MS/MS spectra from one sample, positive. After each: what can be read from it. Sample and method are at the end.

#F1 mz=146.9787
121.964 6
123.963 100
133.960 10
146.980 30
Reads as inorganic or metal-containing ion. Confidence 0.80. Retention 605 s.

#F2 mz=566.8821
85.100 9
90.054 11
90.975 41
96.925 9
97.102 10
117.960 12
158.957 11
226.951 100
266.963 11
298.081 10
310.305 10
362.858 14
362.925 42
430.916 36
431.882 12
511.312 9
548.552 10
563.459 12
Reads as inorganic or metal-containing ion. A better scan would help confirm this. Confidence 0.69. Retention 610 s.

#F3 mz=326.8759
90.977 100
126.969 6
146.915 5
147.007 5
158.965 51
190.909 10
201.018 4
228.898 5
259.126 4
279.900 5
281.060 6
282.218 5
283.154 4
Probably not a sample metabolite as such: salt cluster ion, C2H6O6Cl2Na4K+. Confidence 0.97. Retention 610 s.

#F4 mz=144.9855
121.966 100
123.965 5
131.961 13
Best ion formula, uncertain: C5H2N2NaS+. Some main peaks are unassigned, so the spectrum may be mixed. Retention 613 s.

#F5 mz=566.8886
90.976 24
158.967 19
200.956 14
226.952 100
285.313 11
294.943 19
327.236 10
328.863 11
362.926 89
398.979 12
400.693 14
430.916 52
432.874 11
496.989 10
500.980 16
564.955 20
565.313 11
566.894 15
Reads as inorganic or metal-containing ion. A better scan would help confirm this. Confidence 0.78. Retention 613 s.

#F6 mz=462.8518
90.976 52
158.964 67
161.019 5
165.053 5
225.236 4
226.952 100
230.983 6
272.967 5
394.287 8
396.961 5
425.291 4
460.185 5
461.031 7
Reads as inorganic or metal-containing ion. Confidence 0.80. Retention 613 s.

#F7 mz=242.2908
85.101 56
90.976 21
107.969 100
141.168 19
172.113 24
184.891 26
No formula scored well. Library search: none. Retention 614 s.

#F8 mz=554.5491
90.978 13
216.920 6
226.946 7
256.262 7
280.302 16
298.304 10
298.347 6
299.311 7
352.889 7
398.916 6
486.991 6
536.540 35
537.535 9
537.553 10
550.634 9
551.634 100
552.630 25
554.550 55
Best ion formula, uncertain: C35H72NO3+. A better scan would help confirm this. Some main peaks are unassigned, so the spectrum may be mixed. Retention 615 s.

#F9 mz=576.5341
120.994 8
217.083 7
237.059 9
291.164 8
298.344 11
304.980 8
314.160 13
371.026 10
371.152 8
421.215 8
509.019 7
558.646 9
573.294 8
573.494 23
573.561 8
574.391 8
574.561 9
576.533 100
Best ion formula, uncertain: C35H71NNaO3+. This ion alone may not settle the call. Retention 617 s.

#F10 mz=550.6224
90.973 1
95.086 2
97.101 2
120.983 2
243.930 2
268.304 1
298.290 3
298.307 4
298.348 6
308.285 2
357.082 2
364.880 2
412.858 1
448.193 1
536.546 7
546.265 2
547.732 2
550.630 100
By mass alone: 97.101 C7H13+, 95.086 C7H11+. No formula scored well. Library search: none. Retention 618 s.

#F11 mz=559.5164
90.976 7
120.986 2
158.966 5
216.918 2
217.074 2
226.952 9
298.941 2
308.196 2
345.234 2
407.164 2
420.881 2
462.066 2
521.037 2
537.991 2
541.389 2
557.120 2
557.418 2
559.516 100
Best ion formula, uncertain: C34H68N2NaO2+. This ion alone may not settle the call. Retention 618 s.

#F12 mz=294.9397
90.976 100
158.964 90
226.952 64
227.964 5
Probably not a sample metabolite as such: salt cluster ion, C4O4F6Na3+. Confidence 0.97. Retention 619 s.

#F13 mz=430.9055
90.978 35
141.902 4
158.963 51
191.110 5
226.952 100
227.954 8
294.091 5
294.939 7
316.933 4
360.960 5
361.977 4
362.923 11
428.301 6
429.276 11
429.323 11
Reads as inorganic or metal-containing ion. Confidence 0.80. Retention 621 s.

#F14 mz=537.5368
90.978 6
281.294 30 C18H37N2+
282.280 100 C18H36NO+
283.283 35
284.295 7 C18H38NO+
299.308 38 C18H39N2O+
300.307 7
535.287 5
537.537 99 C34H69N2O2+ precursor
[M+H]+ of C34H68N2O2; a weak lead is N-[2-(hexadecanoylamino)ethyl]hexadecanamide, CCCCCCCCCCCCCCCC(=O)NCCNC(=O)CCCCCCCCCCCCCCC or something close to it. Likely class: Fatty Acyls. A better scan would help confirm this. Confidence 0.59. Retention 623 s.
Ranked candidates for C34H68N2O2 [M+H]+: 59% N-[2-(hexadecanoylamino)ethyl]hexadecanamide, CCCCCCCCCCCCCCCC(=O)NCCNC(=O)CCCCCCCCCCCCCCC | 41% other

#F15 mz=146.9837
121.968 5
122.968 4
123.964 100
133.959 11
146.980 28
Reads as inorganic or metal-containing ion. Confidence 0.80. Retention 623 s.

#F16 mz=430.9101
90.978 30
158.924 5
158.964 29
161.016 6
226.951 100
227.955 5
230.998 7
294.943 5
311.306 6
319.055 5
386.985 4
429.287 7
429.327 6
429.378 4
Reads as inorganic or metal-containing ion. Confidence 0.80. Retention 627 s.

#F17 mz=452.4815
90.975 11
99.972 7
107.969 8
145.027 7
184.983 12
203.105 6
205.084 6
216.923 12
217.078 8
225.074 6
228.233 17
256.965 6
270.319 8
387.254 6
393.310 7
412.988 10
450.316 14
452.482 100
Best ion formula, uncertain: C30H62NO+. A better scan would help confirm this. Retention 627 s.

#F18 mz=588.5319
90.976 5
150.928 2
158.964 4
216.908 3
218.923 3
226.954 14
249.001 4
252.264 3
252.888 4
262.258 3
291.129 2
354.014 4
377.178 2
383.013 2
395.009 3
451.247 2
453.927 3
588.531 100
Best ion formula, uncertain: C38H70NO3+. A better scan would help confirm this. Retention 627 s.

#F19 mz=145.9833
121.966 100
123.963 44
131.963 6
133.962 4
Reads as inorganic or metal-containing ion. Confidence 0.80. Retention 628 s.

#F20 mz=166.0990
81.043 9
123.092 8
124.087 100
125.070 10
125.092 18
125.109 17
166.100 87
By mass alone: 123.092 C7H11N2+. No formula scored well. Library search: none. Retention 629 s.

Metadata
Organism or sample type: Homo sapiens
MS platform: impact
Preparation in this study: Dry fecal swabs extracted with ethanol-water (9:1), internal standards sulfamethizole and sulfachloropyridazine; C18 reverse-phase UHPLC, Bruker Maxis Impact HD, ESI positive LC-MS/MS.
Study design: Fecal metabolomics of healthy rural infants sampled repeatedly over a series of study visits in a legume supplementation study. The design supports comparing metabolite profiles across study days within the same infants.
Run details: time: day 24; extract: ethanol-water (9:1); clinical group: healthy; method: C18 reverse phase, ESI positive, Maxis Impact HD; material: feces
Study: Malawi Legume Study
MassIVE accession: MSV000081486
